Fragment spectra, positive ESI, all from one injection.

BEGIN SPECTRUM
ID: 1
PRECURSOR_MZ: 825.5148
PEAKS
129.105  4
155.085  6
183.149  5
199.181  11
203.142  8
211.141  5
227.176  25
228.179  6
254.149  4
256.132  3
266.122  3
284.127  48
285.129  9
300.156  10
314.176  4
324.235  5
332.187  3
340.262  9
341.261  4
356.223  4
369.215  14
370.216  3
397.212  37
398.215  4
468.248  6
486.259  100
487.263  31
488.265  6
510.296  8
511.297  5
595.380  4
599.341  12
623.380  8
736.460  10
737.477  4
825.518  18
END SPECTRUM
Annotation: Best ion formula, uncertain: C39H69N8O11+. This scan alone may not settle the call. It comes off at 2.9 min.
Peak assignments: m/z 736.460 C36H62N7O9+ (C3H7NO2 lost); m/z 203.142 C14H19O+; m/z 199.181 C11H23N2O+; m/z 183.149 C10H19N2O+; m/z 155.085 C12H11+

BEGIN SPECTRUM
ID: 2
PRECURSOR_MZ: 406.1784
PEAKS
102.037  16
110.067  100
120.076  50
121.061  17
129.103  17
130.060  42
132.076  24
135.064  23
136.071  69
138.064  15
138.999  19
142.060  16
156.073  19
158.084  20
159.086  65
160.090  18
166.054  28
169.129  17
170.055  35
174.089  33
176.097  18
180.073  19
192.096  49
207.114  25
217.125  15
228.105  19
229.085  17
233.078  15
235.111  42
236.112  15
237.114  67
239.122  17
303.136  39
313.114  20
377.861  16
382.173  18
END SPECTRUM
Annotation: Low-mass fragments fit 129.103 C6H13N2O+. Formula: undetermined. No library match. It comes off at 2.8 min.

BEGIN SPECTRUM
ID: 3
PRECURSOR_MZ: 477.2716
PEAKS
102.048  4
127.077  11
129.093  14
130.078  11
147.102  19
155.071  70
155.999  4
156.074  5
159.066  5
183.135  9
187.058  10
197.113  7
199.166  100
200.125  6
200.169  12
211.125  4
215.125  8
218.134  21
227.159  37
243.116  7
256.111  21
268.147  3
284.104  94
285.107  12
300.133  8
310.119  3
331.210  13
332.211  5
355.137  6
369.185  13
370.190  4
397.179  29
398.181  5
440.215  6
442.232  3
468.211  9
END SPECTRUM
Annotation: Mass differences fit C6H10O4 to 331.210. Low-mass fragments fit 127.077 C7H11O2+. Formula: undetermined. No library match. It comes off at 2.8 min.

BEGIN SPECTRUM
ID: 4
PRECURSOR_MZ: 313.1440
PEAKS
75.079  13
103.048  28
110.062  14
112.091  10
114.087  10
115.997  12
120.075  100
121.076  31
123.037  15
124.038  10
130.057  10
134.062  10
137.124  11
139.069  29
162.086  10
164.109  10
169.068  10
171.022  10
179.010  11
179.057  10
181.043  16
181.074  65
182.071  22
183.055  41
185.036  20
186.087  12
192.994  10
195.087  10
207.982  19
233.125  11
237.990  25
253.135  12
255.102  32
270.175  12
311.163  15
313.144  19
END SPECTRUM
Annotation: Low-mass fragments fit 103.048 C3H7N2O2+, 75.079 C4H11O+. Formula: undetermined. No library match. It comes off at 2.7 min.

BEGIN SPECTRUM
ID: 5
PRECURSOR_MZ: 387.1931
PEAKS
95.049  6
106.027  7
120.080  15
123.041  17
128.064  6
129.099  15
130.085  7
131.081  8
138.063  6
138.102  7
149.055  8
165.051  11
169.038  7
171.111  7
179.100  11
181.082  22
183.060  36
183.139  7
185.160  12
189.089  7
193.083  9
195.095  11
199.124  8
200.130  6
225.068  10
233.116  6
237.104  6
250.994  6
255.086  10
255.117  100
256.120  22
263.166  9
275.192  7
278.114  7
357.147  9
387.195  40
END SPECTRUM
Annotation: Ranked ion formulas (unconfirmed): C18H31N2O5S+ 0.12. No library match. It comes off at 2.9 min.

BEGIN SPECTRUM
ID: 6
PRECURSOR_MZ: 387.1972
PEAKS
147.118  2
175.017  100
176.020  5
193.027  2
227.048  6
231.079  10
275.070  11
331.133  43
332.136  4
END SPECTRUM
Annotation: Best ion formula, uncertain: C19H32O6P+. It comes off at 4.8 min.

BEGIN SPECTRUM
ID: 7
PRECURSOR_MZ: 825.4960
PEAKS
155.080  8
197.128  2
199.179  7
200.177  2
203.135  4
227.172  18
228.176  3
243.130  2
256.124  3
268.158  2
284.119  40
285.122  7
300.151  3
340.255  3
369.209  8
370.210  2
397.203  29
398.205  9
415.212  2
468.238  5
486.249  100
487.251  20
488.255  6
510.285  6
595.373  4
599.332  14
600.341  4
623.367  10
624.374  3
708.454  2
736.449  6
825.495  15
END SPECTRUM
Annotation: Best ion formula, uncertain: C39H69N8O11+. It comes off at 2.9 min.
Peak assignments: m/z 825.495 C39H69N8O11+ precursor; m/z 199.179 C11H23N2O+

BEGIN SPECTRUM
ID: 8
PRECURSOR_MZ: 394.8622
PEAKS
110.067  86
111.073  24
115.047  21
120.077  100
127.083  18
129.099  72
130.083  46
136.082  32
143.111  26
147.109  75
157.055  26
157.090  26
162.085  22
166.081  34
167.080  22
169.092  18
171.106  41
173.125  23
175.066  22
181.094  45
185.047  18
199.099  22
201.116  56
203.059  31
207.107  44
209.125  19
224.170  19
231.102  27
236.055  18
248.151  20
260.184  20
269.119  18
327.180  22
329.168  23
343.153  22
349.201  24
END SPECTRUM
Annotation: Formula: undetermined. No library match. It comes off at 2.5 min.

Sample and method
Source: Homo sapiens
MS platform: maXis
Run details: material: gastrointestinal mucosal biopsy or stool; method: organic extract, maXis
Project: Human dataset
Tags: Human, Gastrointestinal tract
Repository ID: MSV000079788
